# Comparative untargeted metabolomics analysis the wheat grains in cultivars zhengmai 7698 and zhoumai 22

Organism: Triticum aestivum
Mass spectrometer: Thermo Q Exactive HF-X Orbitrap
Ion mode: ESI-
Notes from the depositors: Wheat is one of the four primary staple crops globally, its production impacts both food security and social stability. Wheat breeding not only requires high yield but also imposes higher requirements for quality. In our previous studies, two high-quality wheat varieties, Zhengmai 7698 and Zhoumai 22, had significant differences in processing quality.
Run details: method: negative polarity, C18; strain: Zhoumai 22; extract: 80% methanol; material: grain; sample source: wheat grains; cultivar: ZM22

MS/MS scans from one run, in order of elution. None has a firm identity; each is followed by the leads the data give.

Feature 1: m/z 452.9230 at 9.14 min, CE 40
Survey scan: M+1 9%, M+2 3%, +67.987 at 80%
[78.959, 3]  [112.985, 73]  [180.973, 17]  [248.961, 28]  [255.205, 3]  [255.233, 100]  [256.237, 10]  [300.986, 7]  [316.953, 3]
Reads as inorganic or metal-containing ion.

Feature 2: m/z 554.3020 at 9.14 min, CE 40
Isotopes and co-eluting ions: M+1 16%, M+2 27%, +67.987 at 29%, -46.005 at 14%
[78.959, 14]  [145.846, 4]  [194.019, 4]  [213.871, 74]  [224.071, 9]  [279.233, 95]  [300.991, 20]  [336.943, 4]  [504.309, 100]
Best ion formula, uncertain: C26H50ClNO7P-. This scan alone may not settle the call.

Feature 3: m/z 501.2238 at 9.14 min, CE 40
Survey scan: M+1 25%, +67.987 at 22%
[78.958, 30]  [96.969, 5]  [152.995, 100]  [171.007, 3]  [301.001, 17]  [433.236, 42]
Probably LPA 18:2, C21H39O7P, as [M-H+HCOONa]-. This ion alone may not settle the call.
Annotated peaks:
  78.958 O3P-
  96.969 H2O4P-

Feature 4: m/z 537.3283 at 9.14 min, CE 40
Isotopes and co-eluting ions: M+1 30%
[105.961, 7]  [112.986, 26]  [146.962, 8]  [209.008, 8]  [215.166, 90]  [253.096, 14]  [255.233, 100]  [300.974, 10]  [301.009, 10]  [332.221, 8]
Best ion formula, uncertain: C26H49O11-.

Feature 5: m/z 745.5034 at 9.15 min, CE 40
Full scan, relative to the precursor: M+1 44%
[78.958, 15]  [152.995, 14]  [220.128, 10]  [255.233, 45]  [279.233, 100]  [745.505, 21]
Ion formula C40H74O10P-; adduct and structure open. This scan alone may not settle the call.

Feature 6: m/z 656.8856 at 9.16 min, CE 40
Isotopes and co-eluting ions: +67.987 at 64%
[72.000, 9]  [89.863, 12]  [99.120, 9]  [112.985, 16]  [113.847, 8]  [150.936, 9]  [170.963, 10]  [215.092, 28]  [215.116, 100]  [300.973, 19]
Reads as inorganic or metal-containing ion. This scan alone may not settle the call.

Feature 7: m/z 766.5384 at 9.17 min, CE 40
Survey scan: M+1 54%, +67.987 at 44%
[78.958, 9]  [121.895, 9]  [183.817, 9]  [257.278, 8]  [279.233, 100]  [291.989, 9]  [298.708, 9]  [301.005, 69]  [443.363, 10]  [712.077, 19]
Best ion formula, uncertain: C43H77NO8P-.

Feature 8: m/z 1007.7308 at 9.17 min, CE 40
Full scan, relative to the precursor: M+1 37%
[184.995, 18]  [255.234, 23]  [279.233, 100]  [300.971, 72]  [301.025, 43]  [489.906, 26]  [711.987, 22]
Ion C58H104O11P-, likely [M-H]- of C58H105O11P; structure open.

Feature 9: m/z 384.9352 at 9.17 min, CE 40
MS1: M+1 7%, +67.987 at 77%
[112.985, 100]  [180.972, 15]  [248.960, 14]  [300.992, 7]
Probably not a sample metabolite as such: salt cluster ion, C6O6F9Na2-.

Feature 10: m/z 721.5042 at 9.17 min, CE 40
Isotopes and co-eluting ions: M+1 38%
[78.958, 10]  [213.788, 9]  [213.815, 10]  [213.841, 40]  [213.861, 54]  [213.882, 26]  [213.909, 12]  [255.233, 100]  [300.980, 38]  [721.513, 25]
Ion formula C38H74O10P-; adduct and structure open. This scan alone may not settle the call. Some main peaks are unassigned, so the spectrum may be mixed.

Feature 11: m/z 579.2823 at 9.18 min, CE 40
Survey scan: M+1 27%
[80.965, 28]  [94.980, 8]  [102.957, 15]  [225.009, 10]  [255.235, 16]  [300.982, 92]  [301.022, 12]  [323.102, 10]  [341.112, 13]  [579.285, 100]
Unknown.

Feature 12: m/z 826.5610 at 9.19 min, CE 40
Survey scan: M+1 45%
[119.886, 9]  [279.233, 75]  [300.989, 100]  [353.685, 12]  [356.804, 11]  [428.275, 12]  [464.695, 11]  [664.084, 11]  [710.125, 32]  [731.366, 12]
Best ion formula, uncertain: C45H81NO10P-. This scan alone may not settle the call.

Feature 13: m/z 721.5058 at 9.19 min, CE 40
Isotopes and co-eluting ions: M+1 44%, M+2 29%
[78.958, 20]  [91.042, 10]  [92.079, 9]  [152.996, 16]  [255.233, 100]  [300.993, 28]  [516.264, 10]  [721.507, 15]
Ion formula C38H74O10P-; adduct and structure open. This scan alone may not settle the call.

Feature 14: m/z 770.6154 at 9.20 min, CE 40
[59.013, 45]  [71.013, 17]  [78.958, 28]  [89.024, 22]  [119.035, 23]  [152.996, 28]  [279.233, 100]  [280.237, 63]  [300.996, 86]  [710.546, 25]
Best ion formula, uncertain: C44H84NO9-. This scan alone may not settle the call. The spectrum may be mixed.

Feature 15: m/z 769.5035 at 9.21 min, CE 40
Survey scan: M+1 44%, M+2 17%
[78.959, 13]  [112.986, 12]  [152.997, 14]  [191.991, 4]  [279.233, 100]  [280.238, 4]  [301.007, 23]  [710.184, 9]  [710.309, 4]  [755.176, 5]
Best ion formula, uncertain: C42H74O10P-.

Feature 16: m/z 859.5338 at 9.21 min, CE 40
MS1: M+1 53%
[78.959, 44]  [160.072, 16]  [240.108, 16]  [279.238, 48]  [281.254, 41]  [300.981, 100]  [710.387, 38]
Ion formula C45H80O13P-; adduct and structure open. Some main peaks are unassigned, so the spectrum may be mixed.

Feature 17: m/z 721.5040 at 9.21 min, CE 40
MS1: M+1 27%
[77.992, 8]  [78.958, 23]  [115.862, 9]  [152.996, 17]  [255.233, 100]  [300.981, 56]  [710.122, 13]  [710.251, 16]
Ion formula C38H74O10P-; adduct and structure open. This scan alone may not settle the call.

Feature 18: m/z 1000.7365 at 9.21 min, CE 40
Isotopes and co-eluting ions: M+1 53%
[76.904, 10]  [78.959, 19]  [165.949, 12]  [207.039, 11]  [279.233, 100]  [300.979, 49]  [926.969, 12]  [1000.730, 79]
Ion C59H103NO9P-, likely [M-H]- of C59H104NO9P; structure open.

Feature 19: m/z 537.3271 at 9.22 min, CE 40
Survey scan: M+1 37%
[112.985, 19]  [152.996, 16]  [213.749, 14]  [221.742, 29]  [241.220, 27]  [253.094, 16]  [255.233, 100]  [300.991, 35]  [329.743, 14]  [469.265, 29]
Best ion formula, uncertain: C26H49O11-. This scan alone may not settle the call. Some main peaks are unassigned, so the spectrum may be mixed.

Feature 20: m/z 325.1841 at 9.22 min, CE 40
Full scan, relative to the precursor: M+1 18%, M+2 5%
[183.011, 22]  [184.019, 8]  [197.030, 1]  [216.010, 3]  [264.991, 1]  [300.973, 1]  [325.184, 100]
Ranked ion formulas (unconfirmed): C18H29O3S-, score 0.84. Top candidate: [M-H]- of C18H30O3S.

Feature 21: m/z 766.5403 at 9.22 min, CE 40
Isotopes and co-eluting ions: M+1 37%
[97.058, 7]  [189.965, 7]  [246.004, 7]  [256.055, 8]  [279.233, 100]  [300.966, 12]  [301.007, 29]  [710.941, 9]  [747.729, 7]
Best ion formula, uncertain: C43H77NO8P-.

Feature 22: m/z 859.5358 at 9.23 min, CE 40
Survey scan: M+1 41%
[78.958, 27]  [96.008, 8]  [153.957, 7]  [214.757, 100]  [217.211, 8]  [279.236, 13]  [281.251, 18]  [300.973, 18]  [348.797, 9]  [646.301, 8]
Ion formula C45H80O13P-; adduct and structure open. This scan alone may not settle the call. Some main peaks are unassigned, so the spectrum may be mixed.

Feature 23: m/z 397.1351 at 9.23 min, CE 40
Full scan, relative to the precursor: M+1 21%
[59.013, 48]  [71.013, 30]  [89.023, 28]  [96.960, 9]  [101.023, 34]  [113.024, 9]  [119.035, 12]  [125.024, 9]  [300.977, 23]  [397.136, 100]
Unknown.

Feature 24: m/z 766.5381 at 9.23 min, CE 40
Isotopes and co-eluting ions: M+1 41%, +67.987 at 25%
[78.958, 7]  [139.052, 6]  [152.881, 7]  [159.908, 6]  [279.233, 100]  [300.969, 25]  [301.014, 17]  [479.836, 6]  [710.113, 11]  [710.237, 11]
Best ion formula, uncertain: C43H77NO8P-.

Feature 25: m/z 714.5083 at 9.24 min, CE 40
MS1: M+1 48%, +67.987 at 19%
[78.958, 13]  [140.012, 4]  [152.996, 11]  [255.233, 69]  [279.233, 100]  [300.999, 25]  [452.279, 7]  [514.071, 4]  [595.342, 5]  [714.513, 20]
Ion formula C39H73NO8P-; adduct and structure open. This scan alone may not settle the call.

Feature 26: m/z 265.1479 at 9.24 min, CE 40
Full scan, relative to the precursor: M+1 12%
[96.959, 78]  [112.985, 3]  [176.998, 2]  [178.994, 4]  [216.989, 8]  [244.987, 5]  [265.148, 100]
Ranked ion formulas (unconfirmed): C12H25O4S-, score 0.34.

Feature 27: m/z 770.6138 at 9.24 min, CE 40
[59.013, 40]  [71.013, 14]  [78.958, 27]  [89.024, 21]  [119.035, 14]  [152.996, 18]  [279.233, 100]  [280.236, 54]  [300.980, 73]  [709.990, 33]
Best ion formula, uncertain: C44H84NO9-. This scan alone may not settle the call. Some main peaks are unassigned, so the spectrum may be mixed. The spectrum may be mixed.

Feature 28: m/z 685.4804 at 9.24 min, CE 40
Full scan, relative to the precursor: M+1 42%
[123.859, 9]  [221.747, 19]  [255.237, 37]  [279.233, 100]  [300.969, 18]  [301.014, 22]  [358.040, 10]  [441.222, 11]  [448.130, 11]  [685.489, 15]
Best ion formula, uncertain: C38H70O8P-.

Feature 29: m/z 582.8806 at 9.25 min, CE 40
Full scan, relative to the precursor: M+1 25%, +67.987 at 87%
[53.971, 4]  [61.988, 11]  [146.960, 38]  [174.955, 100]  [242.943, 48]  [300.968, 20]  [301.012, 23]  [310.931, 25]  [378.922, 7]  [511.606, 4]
Reads as inorganic or metal-containing ion.

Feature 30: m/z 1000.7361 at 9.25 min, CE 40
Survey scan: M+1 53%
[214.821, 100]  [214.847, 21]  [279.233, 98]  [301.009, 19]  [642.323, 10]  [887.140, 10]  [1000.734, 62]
Best ion formula, uncertain: C59H103NO9P-. This scan alone may not settle the call.

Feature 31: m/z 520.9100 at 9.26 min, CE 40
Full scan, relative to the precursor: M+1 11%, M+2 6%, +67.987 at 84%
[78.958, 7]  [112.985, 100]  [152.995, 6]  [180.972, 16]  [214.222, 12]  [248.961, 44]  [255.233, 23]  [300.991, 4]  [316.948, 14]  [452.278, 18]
Probably not a sample metabolite as such: salt cluster ion, C8O8F12Na3-.

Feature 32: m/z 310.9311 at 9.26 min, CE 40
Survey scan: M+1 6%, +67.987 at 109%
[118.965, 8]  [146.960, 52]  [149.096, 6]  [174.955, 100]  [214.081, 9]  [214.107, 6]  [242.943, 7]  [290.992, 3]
Reads as inorganic or metal-containing ion.

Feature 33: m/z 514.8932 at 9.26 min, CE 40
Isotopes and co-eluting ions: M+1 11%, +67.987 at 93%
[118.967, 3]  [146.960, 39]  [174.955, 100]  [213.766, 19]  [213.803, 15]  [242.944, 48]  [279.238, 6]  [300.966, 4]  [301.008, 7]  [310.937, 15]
Reads as inorganic or metal-containing ion. This scan alone may not settle the call.

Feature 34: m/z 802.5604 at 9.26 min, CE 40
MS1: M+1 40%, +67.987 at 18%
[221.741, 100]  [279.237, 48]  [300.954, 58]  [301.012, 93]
Ion formula C43H81NO10P-; adduct and structure open.
